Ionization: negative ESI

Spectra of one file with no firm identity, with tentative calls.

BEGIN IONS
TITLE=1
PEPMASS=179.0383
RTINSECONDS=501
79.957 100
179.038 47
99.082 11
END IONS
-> Ion C6H11O4S-, likely [M-H]- of C6H12O4S; structure open. Confidence 0.99.
Structure candidates for C6H12O4S [M-H]-, most likely first: [(E)-hex-1-enyl] hydrogen sulfate, CCCCC=COS(=O)(=O)O, p=14%; 4-methyl-2-oxopentane-1-sulfonic acid, CC(C)CC(=O)CS(=O)(=O)O, p=4%; none of these, p=82%
Assigned peaks: 179.038 C6H11O4S- precursor; 99.082 C6H11O-

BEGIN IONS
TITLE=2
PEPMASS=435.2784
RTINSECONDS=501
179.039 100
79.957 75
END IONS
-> Tentative composition C22H43O6S-. Confidence 0.52.
Assigned peaks: 179.039 C6H11O4S-

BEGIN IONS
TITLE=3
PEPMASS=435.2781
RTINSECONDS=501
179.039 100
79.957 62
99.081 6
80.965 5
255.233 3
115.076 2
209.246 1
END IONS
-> Tentative composition C22H43O6S-. Confidence 0.52.
Assigned peaks: 179.039 C6H11O4S-; 99.081 C6H11O-; 80.965 HO3S-

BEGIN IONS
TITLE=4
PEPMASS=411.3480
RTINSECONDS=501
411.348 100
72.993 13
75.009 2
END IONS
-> Composition C25H47O4-; not identified further. Confidence 0.97.
Assigned peaks: 411.348 C25H47O4- precursor; 75.009 C2H3O3-; 72.993 C2HO3-

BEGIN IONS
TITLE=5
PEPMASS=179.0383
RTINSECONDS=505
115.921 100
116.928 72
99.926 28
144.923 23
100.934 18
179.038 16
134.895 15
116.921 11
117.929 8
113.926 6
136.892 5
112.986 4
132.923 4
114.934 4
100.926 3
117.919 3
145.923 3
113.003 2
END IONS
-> Reads as inorganic or metal-containing ion. Confidence 0.80.

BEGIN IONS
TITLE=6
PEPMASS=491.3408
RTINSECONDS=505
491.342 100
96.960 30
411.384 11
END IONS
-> Composition C26H51O6S-; not identified further. Confidence 0.98.
Assigned peaks: 491.342 C26H51O6S- precursor; 411.384 C26H51O3-; 96.960 HO4S-

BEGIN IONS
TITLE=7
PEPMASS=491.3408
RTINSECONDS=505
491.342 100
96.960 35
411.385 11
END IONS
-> Composition C26H51O6S-; not identified further. Confidence 0.98.
Assigned peaks: 491.342 C26H51O6S- precursor; 411.385 C26H51O3-; 96.960 HO4S-

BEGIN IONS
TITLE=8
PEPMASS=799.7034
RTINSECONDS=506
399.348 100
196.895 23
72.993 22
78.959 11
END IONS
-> Tentative composition C48H95O8-. Confidence 0.87.
Assigned peaks: 399.348 C24H47O4-; 72.993 C2HO3-

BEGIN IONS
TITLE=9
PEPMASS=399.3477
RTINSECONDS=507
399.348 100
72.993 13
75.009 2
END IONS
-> Composition C24H47O4-; not identified further. Confidence 1.00.
Assigned peaks: 399.348 C24H47O4- precursor; 75.009 C2H3O3-; 72.993 C2HO3-

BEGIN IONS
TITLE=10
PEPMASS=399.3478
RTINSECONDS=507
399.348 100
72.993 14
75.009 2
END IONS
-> Composition C24H47O4-; not identified further. Confidence 1.00.
Assigned peaks: 399.348 C24H47O4- precursor; 75.009 C2H3O3-; 72.993 C2HO3-

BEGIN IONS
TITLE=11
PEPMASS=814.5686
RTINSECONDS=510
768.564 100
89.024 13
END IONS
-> Tentative composition C44H80NO12-. This scan alone may not settle the call. Confidence 0.87.
Assigned peaks: 768.564 C43H78NO10-; 89.024 C3H5O3-

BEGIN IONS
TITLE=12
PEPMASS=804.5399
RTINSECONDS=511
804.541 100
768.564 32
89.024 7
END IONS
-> Likely the lipid HexCer 37:3;O4 (C43H79NO10, [M+Cl]-). Another ion of the same compound would help confirm this. Confidence 0.70.
Assigned peaks: 804.541 C43H79ClNO10- precursor; 768.564 C43H78NO10-; 89.024 C3H5O3-

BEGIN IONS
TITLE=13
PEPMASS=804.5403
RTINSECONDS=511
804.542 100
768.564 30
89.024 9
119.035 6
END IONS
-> A weak lead: HexCer 37:3;O4, C43H79NO10, [M+Cl]-. Another ion of the same compound would help confirm this. Confidence 0.69.
Assigned peaks: 804.542 C43H79ClNO10- precursor; 768.564 C43H78NO10-; 119.035 C4H7O4-; 89.024 C3H5O3-

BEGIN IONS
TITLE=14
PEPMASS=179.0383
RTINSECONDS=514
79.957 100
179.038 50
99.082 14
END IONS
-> Ion C6H11O4S-, likely [M-H]- of C6H12O4S; structure open. Confidence 0.99.
Structure candidates for C6H12O4S [M-H]-, most likely first: [(E)-hex-1-enyl] hydrogen sulfate, CCCCC=COS(=O)(=O)O, p=14%; 4-methyl-2-oxopentane-1-sulfonic acid, CC(C)CC(=O)CS(=O)(=O)O, p=4%; none of these, p=82%
Assigned peaks: 179.038 C6H11O4S- precursor; 99.082 C6H11O-

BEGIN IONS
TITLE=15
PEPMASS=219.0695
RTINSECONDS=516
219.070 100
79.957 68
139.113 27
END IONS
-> Ion C9H15O4S-, likely [M-H]- of C9H16O4S; structure open. Confidence 0.87.
Structure candidates for C9H16O4S [M-H]-, most likely first: nona-1,3-dienyl hydrogen sulfate, CCCCCC=CC=COS(=O)(=O)O, p=18%; CC(C)=CCCC(C)=COS(=O)(=O)O (in silico), p=5%; none of these, p=77%
Assigned peaks: 219.070 C9H15O4S- precursor; 139.113 C9H15O-

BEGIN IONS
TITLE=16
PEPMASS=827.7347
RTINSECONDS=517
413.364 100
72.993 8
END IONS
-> Tentative composition C50H99O8-. Confidence 0.87.
Assigned peaks: 413.364 C25H49O4-; 72.993 C2HO3-

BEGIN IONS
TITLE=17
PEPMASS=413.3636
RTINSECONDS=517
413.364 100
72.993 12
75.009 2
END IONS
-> Ion C25H49O4-, likely [M-H]- of C25H50O4; structure open. Confidence 0.98.
Structure candidates for C25H50O4 [M-H]-, most likely first: CCCCCCCCCCCCCCCCCCCCCCC(O)C(O)C(=O)O (in silico), p=15%; CC(C)CCCC(C)CCCC(C)CCCC(C)CCCCC(O)C(O)C(=O)O (in silico), p=3%; none of these, p=82%
Assigned peaks: 413.364 C25H49O4- precursor; 75.009 C2H3O3-; 72.993 C2HO3-

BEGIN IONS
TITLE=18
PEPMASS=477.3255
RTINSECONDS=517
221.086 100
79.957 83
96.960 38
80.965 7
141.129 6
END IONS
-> Ion C25H49O6S-, likely [M-H]- of C25H50O6S; structure open. Confidence 0.78.
Assigned peaks: 221.086 C9H17O4S-; 141.129 C9H17O-; 96.960 HO4S-; 80.965 HO3S-

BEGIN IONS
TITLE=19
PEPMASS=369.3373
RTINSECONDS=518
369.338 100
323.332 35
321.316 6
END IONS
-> Composition C23H45O3-; not identified further. Likely class: Fatty Acyls. Confidence 1.00.
Assigned peaks: 369.338 C23H45O3- precursor; 323.332 C22H43O-; 321.316 C22H41O-

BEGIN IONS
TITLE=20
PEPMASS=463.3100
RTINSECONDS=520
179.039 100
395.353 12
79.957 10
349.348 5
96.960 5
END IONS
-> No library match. Formula candidates: C24H47O6S- (score 0.17, explains 73%).

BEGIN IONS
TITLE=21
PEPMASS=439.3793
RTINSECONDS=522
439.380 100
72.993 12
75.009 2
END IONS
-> Ion C27H51O4-, likely [M-H]- of C27H52O4; structure open. Confidence 0.88.
Assigned peaks: 439.380 C27H51O4- precursor; 75.009 C2H3O3-; 72.993 C2HO3-

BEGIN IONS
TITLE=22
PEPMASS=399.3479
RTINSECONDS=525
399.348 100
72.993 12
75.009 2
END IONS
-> Composition C24H47O4-; not identified further. Confidence 1.00.
Assigned peaks: 399.348 C24H47O4- precursor; 75.009 C2H3O3-; 72.993 C2HO3-

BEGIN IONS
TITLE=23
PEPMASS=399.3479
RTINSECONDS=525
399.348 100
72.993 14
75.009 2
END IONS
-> Composition C24H47O4-; not identified further. Likely class: Fatty Acyls. Confidence 1.00.
Assigned peaks: 399.348 C24H47O4- precursor; 75.009 C2H3O3-; 72.993 C2HO3-

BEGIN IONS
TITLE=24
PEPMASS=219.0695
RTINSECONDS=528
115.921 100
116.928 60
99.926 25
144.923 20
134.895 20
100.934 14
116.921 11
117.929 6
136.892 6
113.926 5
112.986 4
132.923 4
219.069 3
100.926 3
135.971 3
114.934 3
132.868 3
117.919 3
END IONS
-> Composition C9H15O4S-; not identified further. This scan alone may not settle the call. Much of the strong signal is not assigned to this ion.

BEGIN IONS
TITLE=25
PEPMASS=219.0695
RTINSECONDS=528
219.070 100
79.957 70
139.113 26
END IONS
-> Ion C9H15O4S-, likely [M-H]- of C9H16O4S; structure open. Confidence 0.87.
Structure candidates for C9H16O4S [M-H]-, most likely first: nona-1,3-dienyl hydrogen sulfate, CCCCCC=CC=COS(=O)(=O)O, p=18%; CC(C)=CCCC(C)=COS(=O)(=O)O (in silico), p=5%; none of these, p=77%
Assigned peaks: 219.070 C9H15O4S- precursor; 139.113 C9H15O-
